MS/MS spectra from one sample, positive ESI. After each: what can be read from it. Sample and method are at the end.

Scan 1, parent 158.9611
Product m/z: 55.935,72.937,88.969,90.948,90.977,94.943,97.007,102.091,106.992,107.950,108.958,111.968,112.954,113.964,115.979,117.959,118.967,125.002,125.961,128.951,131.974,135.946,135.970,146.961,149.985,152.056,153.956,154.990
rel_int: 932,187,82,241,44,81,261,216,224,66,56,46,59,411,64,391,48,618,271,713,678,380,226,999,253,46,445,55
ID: Likely inorganic or metal-containing ion. (p = 0.80). Retention time: 333 s.

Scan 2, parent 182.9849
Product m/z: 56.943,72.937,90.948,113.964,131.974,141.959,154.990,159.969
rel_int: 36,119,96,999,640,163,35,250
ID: Likely inorganic or metal-containing ion. (p = 0.80). Retention time: 334 s.

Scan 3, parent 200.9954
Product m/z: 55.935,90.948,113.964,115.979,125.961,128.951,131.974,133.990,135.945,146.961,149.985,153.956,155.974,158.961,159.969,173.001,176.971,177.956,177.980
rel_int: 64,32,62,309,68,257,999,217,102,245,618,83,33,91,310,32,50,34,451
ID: Likely inorganic or metal-containing ion. (p = 0.80). Retention time: 334 s.

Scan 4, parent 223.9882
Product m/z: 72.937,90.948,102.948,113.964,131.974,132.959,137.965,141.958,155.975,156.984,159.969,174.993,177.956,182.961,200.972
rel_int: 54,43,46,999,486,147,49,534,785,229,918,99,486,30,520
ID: Likely inorganic or metal-containing ion. (p = 0.80). Retention time: 334 s.

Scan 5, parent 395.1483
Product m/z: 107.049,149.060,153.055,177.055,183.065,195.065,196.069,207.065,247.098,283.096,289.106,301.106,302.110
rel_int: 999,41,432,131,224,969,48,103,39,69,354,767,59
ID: [M+H]+ of C23H22O6; best candidate, uncertain: COc1cc(O)c(Cc2ccccc2O)c(O)c1C(=O)CCc1ccc(O)cc1. Class: Diarylheptanoids. (p = 0.59). Retention time: 335 s.
Fragment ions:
301.106 C17H17O5+
289.106 C16H17O5+
283.096 C17H15O4+
207.065 C11H11O4+
195.065 C10H11O4+
183.065 C9H11O4+
177.055 C10H9O3+
153.055 C8H9O3+
149.060 C9H9O2+
107.049 C7H7O+
Structure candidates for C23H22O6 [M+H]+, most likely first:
COc1cc(O)c(Cc2ccccc2O)c(O)c1C(=O)CCc1ccc(O)cc1 (0.59)
other (0.41)

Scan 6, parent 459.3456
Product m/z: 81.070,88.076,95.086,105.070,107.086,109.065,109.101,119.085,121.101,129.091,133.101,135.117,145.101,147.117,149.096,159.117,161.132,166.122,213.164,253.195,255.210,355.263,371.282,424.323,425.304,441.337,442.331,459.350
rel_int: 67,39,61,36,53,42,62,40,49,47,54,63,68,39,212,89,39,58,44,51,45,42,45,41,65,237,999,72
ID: Tentative composition C29H47O4+. Much of the strong signal is not assigned to this ion. Retention time: 336 s.

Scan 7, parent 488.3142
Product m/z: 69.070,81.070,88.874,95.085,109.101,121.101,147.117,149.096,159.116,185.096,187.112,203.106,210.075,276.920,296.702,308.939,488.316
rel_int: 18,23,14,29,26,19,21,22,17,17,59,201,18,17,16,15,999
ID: Tentative composition C32H42NO3+. This scan alone may not settle the call. (p = 0.69). Retention time: 336 s.
Fragment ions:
488.316 precursor
203.106 C13H15O2+
187.112 C13H15O+
185.096 C13H13O+
159.116 C12H15+
149.096 C10H13O+
147.117 C11H15+
121.101 C9H13+
109.101 C8H13+
95.085 C7H11+
81.070 C6H9+
69.070 C5H9+

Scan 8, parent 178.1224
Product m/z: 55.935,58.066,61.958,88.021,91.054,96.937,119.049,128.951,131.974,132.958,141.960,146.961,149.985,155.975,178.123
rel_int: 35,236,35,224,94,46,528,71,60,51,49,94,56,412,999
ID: The ion is C11H16NO+. Retention time: 339 s.

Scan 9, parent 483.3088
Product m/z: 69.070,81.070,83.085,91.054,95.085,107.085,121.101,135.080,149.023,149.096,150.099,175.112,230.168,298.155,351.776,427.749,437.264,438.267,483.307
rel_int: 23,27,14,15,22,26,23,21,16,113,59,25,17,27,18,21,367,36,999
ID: Tentative composition C28H44NaO5+. This ion alone may not settle the call. (p = 0.70). Retention time: 340 s.
Fragment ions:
483.307 precursor
437.264 C26H38NaO4+
175.112 C12H15O+
149.096 C10H13O+
149.023 C8H5O3+
135.080 C9H11O+
121.101 C9H13+
107.085 C8H11+
95.085 C7H11+
91.054 C7H7+
81.070 C6H9+
69.070 C5H9+

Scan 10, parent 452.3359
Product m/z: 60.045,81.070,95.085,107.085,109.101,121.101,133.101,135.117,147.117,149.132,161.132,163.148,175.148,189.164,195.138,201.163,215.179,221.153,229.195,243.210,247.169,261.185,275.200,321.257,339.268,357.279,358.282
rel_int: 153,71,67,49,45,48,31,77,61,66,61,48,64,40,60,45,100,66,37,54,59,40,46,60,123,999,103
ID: Tentatively CC(=O)OC1CCC2(C)C(CCC3C2CC(O)C2(C)C(C(C)CCC(=O)O)CCC32)C1 or a related isomer (C26H42O5, [M+NH4]+). Class: Steroids and steroid derivatives. (p = 0.51). Retention time: 341 s.
Fragment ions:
357.279 C24H37O2+
339.268 C24H35O+
321.257 C24H33+
275.200 C18H27O2+
247.169 C16H23O2+
243.210 C18H27+
221.153 C14H21O2+
215.179 C16H23+
201.163 C15H21+
195.138 C12H19O2+
189.164 C14H21+
175.148 C13H19+
163.148 C12H19+
161.132 C12H17+
149.132 C11H17+
147.117 C11H15+
135.117 C10H15+
121.101 C9H13+
109.101 C8H13+
107.085 C8H11+
95.085 C7H11+
81.070 C6H9+
Structure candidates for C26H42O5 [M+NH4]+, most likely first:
CC(=O)OC1CC2CC(O)CCC2(C)C2CCC3(C)C(C(C)CCC(=O)O)CCC3C12 (0.11)
CC(=O)OC1CCC2(C)C(CCC3C2CC(O)C2(C)C(C(C)CCC(=O)O)CCC32)C1 (0.10)
CC(=O)OC1CCC2(C)C(C1)CC(O)C1C2CCC2(C)C(C(C)CCC(=O)O)CCC12 (0.09)
CC(=O)OC1CC2C(CCC3CC(O)CCC32C)C2CCC(C(C)CCC(=O)O)C12C (0.05)
other (0.65)

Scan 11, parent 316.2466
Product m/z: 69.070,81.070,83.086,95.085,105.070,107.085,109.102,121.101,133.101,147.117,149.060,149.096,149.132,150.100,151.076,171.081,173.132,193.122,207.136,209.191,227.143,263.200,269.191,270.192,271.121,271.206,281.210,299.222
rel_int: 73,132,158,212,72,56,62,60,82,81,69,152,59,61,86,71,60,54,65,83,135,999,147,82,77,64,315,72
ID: Tentative composition C17H34NO4+. (p = 0.80). Retention time: 341 s.
Fragment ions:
299.222 C17H31O4+
281.210 C17H29O3+
263.200 C17H27O2+
209.191 C14H25O+
173.132 C13H17+
151.076 C9H11O2+
149.132 C11H17+
149.096 C10H13O+
149.060 C9H9O2+
147.117 C11H15+
133.101 C10H13+
121.101 C9H13+
109.102 C8H13+
107.085 C8H11+
105.070 C8H9+
95.085 C7H11+
83.086 C6H11+
81.070 C6H9+
69.070 C5H9+

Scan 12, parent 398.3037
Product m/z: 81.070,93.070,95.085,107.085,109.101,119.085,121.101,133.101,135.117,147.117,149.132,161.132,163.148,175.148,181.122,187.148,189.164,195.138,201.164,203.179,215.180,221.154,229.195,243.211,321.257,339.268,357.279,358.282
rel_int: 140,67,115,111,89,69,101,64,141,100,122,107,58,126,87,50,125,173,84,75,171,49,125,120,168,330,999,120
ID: Tentative composition C26H40NO2+. (p = 0.65). Retention time: 342 s.
Fragment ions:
357.279 C24H37O2+
339.268 C24H35O+
321.257 C24H33+
243.211 C18H27+
229.195 C17H25+
221.154 C14H21O2+
215.180 C16H23+
203.179 C15H23+
201.164 C15H21+
195.138 C12H19O2+
189.164 C14H21+
187.148 C14H19+
181.122 C11H17O2+
175.148 C13H19+
163.148 C12H19+
161.132 C12H17+
149.132 C11H17+
147.117 C11H15+
135.117 C10H15+
133.101 C10H13+
121.101 C9H13+
119.085 C9H11+
109.101 C8H13+
107.085 C8H11+
95.085 C7H11+
93.070 C7H9+
81.070 C6H9+
Structure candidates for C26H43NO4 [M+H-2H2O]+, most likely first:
CC(=O)NC1CC2CC(O)CCC2(C)C2CCC3(C)C(C(C)CCC(=O)O)CCC3C12 (0.10)
CC(=O)NC1CCC2(C)C(C1)CC(O)C1C2CCC2(C)C(C(C)CCC(=O)O)CCC12 (in silico) (0.07)
other (0.83)

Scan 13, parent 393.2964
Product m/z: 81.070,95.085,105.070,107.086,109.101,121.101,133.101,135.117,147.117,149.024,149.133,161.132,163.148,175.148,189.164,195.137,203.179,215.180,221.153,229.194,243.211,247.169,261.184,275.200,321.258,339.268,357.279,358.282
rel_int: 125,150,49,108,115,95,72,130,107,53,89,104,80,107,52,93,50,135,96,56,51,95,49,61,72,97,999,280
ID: C24H41O4+; most likely C24H40O4 as [M+H]+. No structure assigned. Class: Steroids and steroid derivatives. (p = 0.91). Retention time: 342 s.
Fragment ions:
357.279 C24H37O2+
339.268 C24H35O+
321.258 C24H33+
275.200 C18H27O2+
261.184 C17H25O2+
247.169 C16H23O2+
243.211 C18H27+
229.194 C17H25+
221.153 C14H21O2+
215.180 C16H23+
203.179 C15H23+
195.137 C12H19O2+
189.164 C14H21+
175.148 C13H19+
163.148 C12H19+
161.132 C12H17+
149.133 C11H17+
149.024 C8H5O3+
147.117 C11H15+
135.117 C10H15+
133.101 C10H13+
121.101 C9H13+
109.101 C8H13+
107.086 C8H11+
105.070 C8H9+
95.085 C7H11+
81.070 C6H9+
Structure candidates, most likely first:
Hyodeoxycholic acid, CC(CCC(=O)O)C1CCC2C3CC(O)C4CC(O)CCC4(C)C3CCC12C as [M+H]+ (0.07)
1beta,3alpha-Dihydroxy-5beta-cholan-24-oic Acid, CC(CCC(=O)O)C1CCC2C3CCC4CC(O)CC(O)C4(C)C3CCC12C as [M+H]+ (0.06)
Deoxycholic acid, CC(CCC(=O)O)C1CCC2C3CCC4CC(O)CCC4(C)C3CC(O)C12C as [M+H]+ (0.06)
CC(CCC(=O)O)C1CCC(C)C2C(O)CC3CC(O)CCC3(C)C2CC(O)C1 as [M+H-H2O]+ (0.06)
CC(CCC(=O)O)C1CCC2C3CCC4CC(O)CCC4(C)C3C(O)CC12C as [M+H]+ (0.05)
other (0.70)

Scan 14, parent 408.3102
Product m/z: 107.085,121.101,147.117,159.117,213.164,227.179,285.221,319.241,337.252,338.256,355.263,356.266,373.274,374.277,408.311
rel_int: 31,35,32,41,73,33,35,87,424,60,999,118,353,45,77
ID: Tentatively 7alpha-hydroxy-3-oxo-5beta-cholan-24-oate, CC(CCC(=O)O)C1CCC2C3C(O)CC4CC(=O)CCC4(C)C3CCC12C or a related isomer (C24H38O4, [M+NH4]+). Class: Steroids and steroid derivatives. (p = 0.68). Retention time: 343 s.
Fragment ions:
408.311 precursor
373.274 C24H37O3+
355.263 C24H35O2+
337.252 C24H33O+
319.241 C24H31+
213.164 C16H21+
159.117 C12H15+
Structure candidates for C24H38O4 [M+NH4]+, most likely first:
Apocholic acid, CC(CCC(=O)O)C1CCC2=C3CCC4CC(O)CCC4(C)C3CC(O)C21C (0.30)
7alpha-hydroxy-3-oxo-5beta-cholan-24-oate, CC(CCC(=O)O)C1CCC2C3C(O)CC4CC(=O)CCC4(C)C3CCC12C (0.12)
other (0.58)

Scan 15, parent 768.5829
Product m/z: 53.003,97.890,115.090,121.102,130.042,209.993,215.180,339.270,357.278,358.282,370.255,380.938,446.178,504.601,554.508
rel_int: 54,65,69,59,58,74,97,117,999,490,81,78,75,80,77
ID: Tentatively CC(CCC(=O)O)C1CCC2C3C(O)CC4CC(OC(=O)CCC(C)C5CCC6C7CCC8CC(O)CCC8(C)C7CC(O)C56C)CCC4(C)C3CCC12C or a related isomer (C48H78O7, [M+H]+). What was isolated is the M+1 isotope of that ion. (p = 0.62). Retention time: 344 s.

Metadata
Source: Rattus norvegicus
Acquired on: maXis
Method: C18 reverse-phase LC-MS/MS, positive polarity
Material: feces
Study: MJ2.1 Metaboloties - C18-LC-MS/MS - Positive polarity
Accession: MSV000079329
